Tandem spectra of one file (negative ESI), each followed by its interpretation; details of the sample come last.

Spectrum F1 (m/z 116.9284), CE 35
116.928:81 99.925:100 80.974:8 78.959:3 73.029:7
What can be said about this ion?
Likely inorganic or metal-containing ion. Retention time: 99 s.

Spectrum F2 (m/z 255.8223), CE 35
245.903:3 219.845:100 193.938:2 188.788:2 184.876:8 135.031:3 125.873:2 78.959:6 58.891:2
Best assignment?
Likely inorganic or metal-containing ion. This scan alone may not settle the call. Retention time: 100 s.

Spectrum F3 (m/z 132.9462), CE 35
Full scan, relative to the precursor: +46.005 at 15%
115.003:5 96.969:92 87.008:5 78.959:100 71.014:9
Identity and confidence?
Likely inorganic or metal-containing ion. Retention time: 100 s.

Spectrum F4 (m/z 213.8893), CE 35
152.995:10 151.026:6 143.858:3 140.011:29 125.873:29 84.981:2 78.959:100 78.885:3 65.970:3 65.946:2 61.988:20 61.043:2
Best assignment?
Likely inorganic or metal-containing ion. This scan alone may not settle the call. The spectrum may be mixed. Retention time: 100 s.

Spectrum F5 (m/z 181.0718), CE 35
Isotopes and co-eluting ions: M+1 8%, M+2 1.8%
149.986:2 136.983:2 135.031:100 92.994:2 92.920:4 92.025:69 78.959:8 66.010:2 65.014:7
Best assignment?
Not annotated. Retention time: 100 s.

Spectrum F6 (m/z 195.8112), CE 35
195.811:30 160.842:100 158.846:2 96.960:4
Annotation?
Likely inorganic or metal-containing ion. Retention time: 100 s.

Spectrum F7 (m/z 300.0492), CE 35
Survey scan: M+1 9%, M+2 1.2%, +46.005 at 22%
300.049:6[C8H15NO9P- precursor] 199.001:5[C4H8O7P- (loss of C4H7NO2)] 138.980:4[C2H4O5P- (loss of C6H11NO4)] 96.969:100[H2O4P-] 78.959:92[O3P-]
What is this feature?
[M-H]- of C8H16NO9P; best candidate, uncertain: N-Acetyl-D-Glucosamine 6-Phosphate, CC(=O)NC1C(O)OC(COP(=O)(O)O)C(O)C1O. Likely class: Organooxygen compounds. Retention time: 101 s.
Possible structures for C8H16NO9P [M-H]- (probability): N-Acetyl-D-Glucosamine 6-Phosphate, CC(=O)NC1C(O)OC(COP(=O)(O)O)C(O)C1O, p=61% | CC(=O)NC(C=O)C(O)C(O)C(O)COP(=O)(O)O, p=7% | other, p=32%

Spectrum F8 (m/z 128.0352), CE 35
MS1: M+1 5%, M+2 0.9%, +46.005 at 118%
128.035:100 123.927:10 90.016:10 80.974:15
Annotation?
Ion formula probably C5H6NO3-. Retention time: 101 s.

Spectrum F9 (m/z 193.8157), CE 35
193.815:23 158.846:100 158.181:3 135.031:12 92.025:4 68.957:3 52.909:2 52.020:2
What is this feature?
Likely inorganic or metal-containing ion. This scan alone may not settle the call. Retention time: 102 s.

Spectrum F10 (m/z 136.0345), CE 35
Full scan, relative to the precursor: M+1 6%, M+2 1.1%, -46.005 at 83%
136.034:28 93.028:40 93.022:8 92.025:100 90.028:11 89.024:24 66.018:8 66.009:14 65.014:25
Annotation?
Ion formula probably C5H3N4O-. The selected precursor is its M+1 isotope peak. Retention time: 102 s.

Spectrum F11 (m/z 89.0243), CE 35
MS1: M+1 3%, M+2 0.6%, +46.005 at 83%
89.024:100[C3H5O3- precursor] 87.008:2 71.013:3[C3H3O2- (loss of H2O)] 60.993:1[CHO3- (loss of C2H4)]
What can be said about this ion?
Likely Lactic acid, CC(O)C(=O)O (C3H6O3, [M-H]-). Retention time: 102 s.
Possible structures for C3H6O3 [M-H]- (probability): Lactic acid, CC(O)C(=O)O, p=87% | Dihydroxyacetone, O=C(CO)CO, p=6% | other, p=7%

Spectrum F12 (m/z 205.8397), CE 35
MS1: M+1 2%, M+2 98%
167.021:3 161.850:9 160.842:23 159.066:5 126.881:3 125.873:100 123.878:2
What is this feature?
Likely inorganic or metal-containing ion. Retention time: 102 s.

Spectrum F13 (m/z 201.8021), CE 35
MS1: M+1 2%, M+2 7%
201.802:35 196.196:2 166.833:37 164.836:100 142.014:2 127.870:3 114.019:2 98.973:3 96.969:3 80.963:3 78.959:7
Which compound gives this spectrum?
Likely inorganic or metal-containing ion. Retention time: 103 s.

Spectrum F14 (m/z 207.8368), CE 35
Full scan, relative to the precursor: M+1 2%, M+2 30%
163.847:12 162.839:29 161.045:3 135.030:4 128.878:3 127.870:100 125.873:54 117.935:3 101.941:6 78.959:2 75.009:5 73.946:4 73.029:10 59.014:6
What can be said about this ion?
Likely inorganic or metal-containing ion. Retention time: 103 s.

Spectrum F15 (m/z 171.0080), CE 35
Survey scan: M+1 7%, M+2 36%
135.031:100[C5H3N4O- (loss of HCl)] 126.881:2 92.025:61[C4H2N3- (loss of CH2ClNO)] 78.959:12 65.014:6[C3HN2- (loss of C2H3ClN2O)]
Annotation?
Ion formula C5H4ClN4O-; adduct and structure open. Retention time: 103 s.
Possible structures for C5H4N4O [M+Cl]- (probability): Hypoxanthine, Oc1ncnc2nc[nH]c12, p=30% | other, p=70%

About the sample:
Sample origin: Homo sapiens
Mass spectrometer: Thermo Fusion Tribrid Orbitrap
Preparation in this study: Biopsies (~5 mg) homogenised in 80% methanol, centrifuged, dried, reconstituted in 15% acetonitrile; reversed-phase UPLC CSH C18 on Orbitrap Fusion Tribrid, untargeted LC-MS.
Clinical group: non-IBD control
Treatment: none (non-IBD control)
Material: colon biopsy
Run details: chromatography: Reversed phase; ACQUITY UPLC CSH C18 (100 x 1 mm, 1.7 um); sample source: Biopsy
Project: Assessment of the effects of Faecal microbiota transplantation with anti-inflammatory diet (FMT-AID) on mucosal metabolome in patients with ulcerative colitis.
